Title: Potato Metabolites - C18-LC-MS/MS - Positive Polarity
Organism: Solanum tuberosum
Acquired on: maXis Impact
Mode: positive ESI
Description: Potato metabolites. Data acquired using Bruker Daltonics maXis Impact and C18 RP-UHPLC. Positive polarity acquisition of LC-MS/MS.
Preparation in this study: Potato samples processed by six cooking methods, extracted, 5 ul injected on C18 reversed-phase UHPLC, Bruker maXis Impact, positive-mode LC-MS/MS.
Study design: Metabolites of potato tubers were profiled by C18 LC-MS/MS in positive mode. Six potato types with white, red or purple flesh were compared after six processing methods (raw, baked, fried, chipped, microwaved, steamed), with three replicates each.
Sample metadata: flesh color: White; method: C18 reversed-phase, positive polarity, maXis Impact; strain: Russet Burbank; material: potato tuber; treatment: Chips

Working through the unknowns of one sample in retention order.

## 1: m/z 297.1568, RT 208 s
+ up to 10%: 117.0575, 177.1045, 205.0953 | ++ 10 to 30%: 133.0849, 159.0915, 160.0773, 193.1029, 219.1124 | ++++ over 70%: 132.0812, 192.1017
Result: Ion formula probably C13H21N4O4+.
Chance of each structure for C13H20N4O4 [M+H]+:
  COC(=O)C(CCCNC(=N)N)n1c(C=O)ccc1CO (in silico), p=15%
  something else, p=85%
Fragment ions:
  m/z 132.0812 C9H10N+ (C4H11N3O4 lost)
  m/z 159.0915 C10H11N2+ (C3H10N2O4 lost)
  m/z 192.1017 C11H14NO2+ (C2H7N3O2 lost)
  m/z 219.1124 C12H15N2O2+ (CH6N2O2 lost)

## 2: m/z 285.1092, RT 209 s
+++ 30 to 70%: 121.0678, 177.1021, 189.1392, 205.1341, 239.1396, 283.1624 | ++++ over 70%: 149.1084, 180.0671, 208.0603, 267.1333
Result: Not annotated.

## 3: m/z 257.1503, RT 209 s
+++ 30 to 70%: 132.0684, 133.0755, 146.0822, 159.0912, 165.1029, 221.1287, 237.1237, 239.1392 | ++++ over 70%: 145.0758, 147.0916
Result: [M+H]+ of C12H20N2O4; a weak lead is 4-[5-(3,4-dihydroxybutyl)pyrazin-2-yl]butane-1,2-diol, OCC(O)CCc1cnc(CCC(O)CO)cn1 or something close to it. Likely class: Diazines.
Chance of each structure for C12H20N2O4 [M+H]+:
  4-[5-(3,4-dihydroxybutyl)pyrazin-2-yl]butane-1,2-diol, OCC(O)CCc1cnc(CCC(O)CO)cn1, p=12%
  something else, p=88%
Fragment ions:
  m/z 132.0684 C8H8N2+•
  m/z 133.0755 C8H9N2+ (C4H12O4 lost)
  m/z 145.0758 C9H9N2+ (C3H12O4 lost)
  m/z 146.0822 C6H12NO3+ (C6H9NO lost)
  m/z 159.0912 C10H11N2+ (C2H10O4 lost)
  m/z 165.1029 C9H13N2O+ (C3H8O3 lost)
  m/z 221.1287 C12H17N2O2+ (2 H2O lost)
  m/z 239.1392 C12H19N2O3+ (H2O lost)

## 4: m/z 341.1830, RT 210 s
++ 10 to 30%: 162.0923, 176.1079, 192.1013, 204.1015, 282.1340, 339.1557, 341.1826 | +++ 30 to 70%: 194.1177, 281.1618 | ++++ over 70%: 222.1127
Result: Ranked ion formulas (unconfirmed): C15H25N4O5+ (78% of fragment height). Losses from the precursor: C2H4O2 to 281.1618.

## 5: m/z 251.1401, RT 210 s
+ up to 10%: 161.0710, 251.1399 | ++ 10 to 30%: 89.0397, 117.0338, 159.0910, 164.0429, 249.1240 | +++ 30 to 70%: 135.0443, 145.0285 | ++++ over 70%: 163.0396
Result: [M+H]+ of C13H18N2O3, probably Caffeoyl putrescin, NCCCCNC(=O)C=Cc1ccc(O)c(O)c1. Likely class: Cinnamic acids and derivatives.
Chance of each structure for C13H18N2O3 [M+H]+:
  Caffeoyl putrescin, NCCCCNC(=O)C=Cc1ccc(O)c(O)c1, p=83%
  something else, p=17%
Fragment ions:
  m/z 89.0397 C7H5+ (C6H14N2O3 lost)
  m/z 117.0338 C8H5O+ (C5H14N2O2 lost)
  m/z 135.0443 C8H7O2+ from *C=Cc1ccc(O)c(O)c1
  m/z 159.0910 C10H11N2+ (C3H8O3 lost)
  m/z 161.0710 C9H9N2O+ (C4H10O2 lost)
  m/z 163.0396 C9H7O3+ caffeoyl acylium
  m/z 251.1399 C13H19N2O3+ (precursor)

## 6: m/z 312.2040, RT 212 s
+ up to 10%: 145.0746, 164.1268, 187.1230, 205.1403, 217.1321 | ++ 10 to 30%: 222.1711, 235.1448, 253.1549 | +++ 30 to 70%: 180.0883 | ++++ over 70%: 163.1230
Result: No confident match or formula.

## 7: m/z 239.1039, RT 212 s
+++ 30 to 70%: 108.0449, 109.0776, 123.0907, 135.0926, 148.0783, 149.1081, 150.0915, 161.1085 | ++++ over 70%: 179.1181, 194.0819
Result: Ion formula probably C11H15N2O4+. The call may need more than this one scan.
Fragment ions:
  m/z 108.0449 C6H6NO+ (C5H9NO3 lost)
  m/z 123.0907 C7H11N2+ (C4H4O4 lost)
  m/z 149.1081 C9H13N2+ (C2H2O4 lost)
  m/z 150.0915 C9H12NO+ (C2H3NO3 lost)
  m/z 161.1085 C10H13N2+ (CH2O4 lost)
  m/z 194.0819 C10H12NO3+ (CH3NO lost)

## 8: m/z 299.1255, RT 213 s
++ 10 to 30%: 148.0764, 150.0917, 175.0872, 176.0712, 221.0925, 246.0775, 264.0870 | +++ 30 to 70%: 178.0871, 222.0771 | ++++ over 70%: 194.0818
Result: Ion formula probably C13H19N2O6+.
Fragment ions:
  m/z 148.0764 C9H10NO+ (C4H9NO5 lost)
  m/z 150.0917 C9H12NO+ (C4H7NO5 lost)
  m/z 175.0872 C10H11N2O+ (C3H8O5 lost)
  m/z 176.0712 C10H10NO2+ (C3H9NO4 lost)
  m/z 178.0871 C10H12NO2+ (C3H7NO4 lost)
  m/z 194.0818 C10H12NO3+ (C3H7NO3 lost)
  m/z 221.0925 C11H13N2O3+ (C2H6O3 lost)
  m/z 222.0771 C11H12NO4+ (C2H7NO2 lost)
  m/z 246.0775 C13H12NO4+ (2 H2O + NH3 lost)
  m/z 264.0870 C13H14NO5+ (H2O + NH3 lost)

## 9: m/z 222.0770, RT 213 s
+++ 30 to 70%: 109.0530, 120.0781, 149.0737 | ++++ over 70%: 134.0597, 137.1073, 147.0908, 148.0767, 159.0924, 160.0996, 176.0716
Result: Ion formula probably C11H12NO4+. Much of the strong signal is not assigned to this ion.

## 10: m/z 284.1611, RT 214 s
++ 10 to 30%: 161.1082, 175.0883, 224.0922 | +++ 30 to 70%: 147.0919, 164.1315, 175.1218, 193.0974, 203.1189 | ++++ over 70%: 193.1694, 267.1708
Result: Losses from the precursor: C3H9NO2 to 193.0974.

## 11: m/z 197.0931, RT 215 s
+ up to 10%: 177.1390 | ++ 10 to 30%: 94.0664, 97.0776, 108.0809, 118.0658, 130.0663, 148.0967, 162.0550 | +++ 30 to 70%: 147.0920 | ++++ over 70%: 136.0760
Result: Likely formula C9H12N2O3 ([M+H]+, ion C9H13N2O3+). A better scan would help confirm this.
Fragment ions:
  m/z 108.0809 C7H10N+ (C2H3NO3 lost)
  m/z 118.0658 C8H8N+ (CH5NO3 lost)
  m/z 136.0760 C8H10NO+ (CH3NO2 lost)
  m/z 162.0550 C9H8NO2+ (H2O + NH3 lost)

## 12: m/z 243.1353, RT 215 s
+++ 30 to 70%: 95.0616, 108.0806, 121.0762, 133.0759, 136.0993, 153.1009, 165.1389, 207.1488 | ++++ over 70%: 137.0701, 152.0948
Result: Ion formula probably C11H19N2O4+. Another ion of the same compound would help confirm this.
Fragment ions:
  m/z 108.0806 C7H10N+ (C4H9NO4 lost)
  m/z 121.0762 C7H9N2+ (C4H10O4 lost)
  m/z 133.0759 C8H9N2+ (C3H10O4 lost)
  m/z 136.0993 C8H12N2+•
  m/z 137.0701 C7H9N2O+ (C4H10O3 lost)
  m/z 152.0948 C8H12N2O+•
  m/z 165.1389 C10H17N2+ (CH2O4 lost)

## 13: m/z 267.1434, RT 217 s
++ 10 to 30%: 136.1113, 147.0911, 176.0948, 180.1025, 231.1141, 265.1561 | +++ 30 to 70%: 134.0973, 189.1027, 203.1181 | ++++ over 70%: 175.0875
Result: Unassigned.

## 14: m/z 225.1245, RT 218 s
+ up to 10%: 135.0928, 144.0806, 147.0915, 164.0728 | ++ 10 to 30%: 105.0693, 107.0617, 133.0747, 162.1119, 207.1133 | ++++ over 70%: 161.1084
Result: Likely formula C11H16N2O3 ([M+H]+, ion C11H17N2O3+). A better scan would help confirm this.
Fragment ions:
  m/z 105.0693 C8H9+ (C3H8N2O3 lost)
  m/z 133.0747 C8H9N2+ (C3H8O3 lost)
  m/z 144.0806 C10H10N+ (CH7NO3 lost)
  m/z 161.1084 C10H13N2+ (CH2O2 + H2O lost)
  m/z 207.1133 C11H15N2O2+ (H2O lost)

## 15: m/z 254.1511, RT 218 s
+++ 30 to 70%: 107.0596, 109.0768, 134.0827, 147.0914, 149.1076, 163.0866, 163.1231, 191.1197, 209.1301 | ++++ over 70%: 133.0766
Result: Ranked ion formulas (unconfirmed): C12H20N3O3+ (77% of fragment height). Losses from the precursor: CH3NO to 209.1301, C3H9NO2 to 163.0866. Fragments with one fitting formula: 109.0768 C6H9N2+.
